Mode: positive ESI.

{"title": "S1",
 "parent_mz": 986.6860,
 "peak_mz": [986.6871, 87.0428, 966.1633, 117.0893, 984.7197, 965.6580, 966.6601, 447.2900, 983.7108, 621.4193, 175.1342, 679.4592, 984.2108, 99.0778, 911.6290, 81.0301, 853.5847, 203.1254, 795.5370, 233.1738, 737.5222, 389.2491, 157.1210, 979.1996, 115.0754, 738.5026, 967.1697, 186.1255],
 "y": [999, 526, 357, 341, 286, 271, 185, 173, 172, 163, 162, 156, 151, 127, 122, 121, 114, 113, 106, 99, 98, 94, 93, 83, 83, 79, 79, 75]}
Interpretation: Low-mass fragments fit 115.0754 C6H11O2+, 87.0428 C4H7O2+. Eluted at 603 s.

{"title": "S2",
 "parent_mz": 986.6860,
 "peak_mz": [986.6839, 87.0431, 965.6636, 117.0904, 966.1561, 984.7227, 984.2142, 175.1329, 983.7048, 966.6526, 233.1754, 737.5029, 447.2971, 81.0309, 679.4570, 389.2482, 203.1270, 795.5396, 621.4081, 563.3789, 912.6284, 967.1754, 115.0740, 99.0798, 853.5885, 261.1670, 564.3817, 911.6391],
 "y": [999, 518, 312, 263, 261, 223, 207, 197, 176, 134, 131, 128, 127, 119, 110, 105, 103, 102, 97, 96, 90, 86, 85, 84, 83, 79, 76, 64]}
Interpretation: Low-mass fragments fit 117.0904 C6H13O2+, 87.0431 C4H7O2+. Eluted at 604 s.

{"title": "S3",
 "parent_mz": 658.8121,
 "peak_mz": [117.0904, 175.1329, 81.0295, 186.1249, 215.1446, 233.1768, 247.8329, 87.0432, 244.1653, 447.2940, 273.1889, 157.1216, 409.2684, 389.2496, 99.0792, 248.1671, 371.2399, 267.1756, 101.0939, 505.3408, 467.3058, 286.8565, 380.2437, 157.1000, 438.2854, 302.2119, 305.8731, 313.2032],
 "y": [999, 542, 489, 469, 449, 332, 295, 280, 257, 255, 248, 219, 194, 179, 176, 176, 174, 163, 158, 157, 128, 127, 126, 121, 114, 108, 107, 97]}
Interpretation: Low-mass fragments fit 157.1216 C9H17O2+, 157.1000 C12H13+, 117.0904 C6H13O2+, 87.0432 C4H7O2+. Eluted at 602 s.

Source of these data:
Species: Homo sapiens
Instrument: maXis
Material: feces
Title: Danone fermentation study
Keywords: fecal, fermentation, fermented foods
